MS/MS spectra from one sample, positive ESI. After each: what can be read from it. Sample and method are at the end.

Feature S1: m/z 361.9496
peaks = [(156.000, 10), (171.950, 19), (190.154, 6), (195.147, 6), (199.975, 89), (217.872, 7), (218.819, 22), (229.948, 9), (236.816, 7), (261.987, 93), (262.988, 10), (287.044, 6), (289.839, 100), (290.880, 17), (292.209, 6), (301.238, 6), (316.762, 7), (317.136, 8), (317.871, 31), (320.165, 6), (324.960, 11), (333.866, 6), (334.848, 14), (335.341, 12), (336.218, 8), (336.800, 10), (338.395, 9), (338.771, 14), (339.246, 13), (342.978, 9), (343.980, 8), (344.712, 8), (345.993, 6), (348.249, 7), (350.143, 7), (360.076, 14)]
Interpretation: Likely inorganic or metal-containing ion. (p = 0.65). RT 18.4 min.

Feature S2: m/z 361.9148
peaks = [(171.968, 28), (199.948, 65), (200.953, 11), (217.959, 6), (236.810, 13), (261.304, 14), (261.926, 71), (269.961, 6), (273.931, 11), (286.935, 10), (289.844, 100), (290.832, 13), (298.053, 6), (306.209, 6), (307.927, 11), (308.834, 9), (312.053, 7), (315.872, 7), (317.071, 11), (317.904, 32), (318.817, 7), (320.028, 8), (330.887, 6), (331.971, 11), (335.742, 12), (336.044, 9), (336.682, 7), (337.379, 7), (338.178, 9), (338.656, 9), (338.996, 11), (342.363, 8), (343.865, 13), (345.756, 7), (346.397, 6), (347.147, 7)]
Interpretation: Likely inorganic or metal-containing ion. (p = 0.65). RT 18.5 min.

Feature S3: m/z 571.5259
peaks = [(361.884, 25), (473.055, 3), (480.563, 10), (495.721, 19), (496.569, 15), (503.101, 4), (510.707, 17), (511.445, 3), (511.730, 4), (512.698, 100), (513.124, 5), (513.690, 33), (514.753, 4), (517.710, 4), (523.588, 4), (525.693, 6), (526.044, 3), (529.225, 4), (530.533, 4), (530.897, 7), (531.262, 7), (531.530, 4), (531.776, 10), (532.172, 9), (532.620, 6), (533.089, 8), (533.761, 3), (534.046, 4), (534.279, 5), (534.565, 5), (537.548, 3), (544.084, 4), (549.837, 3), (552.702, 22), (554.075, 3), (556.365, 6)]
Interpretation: Likely inorganic or metal-containing ion. (p = 0.65). RT 18.7 min.

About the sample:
Source: Fungi
Instrument: amaZon X
Preparation in this study: Crude extracts of fungal strains in pure culture analysed by UPLC-ESI-MS/MS on an amaZon X ion trap.
Run details: setting: root endosphere isolate; method: UPLC-ESI-MS/MS, amaZon X; material: crude extract of pure fungal culture
Title: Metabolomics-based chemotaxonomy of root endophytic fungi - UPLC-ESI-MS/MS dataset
Tags: Endophytes, Fungi
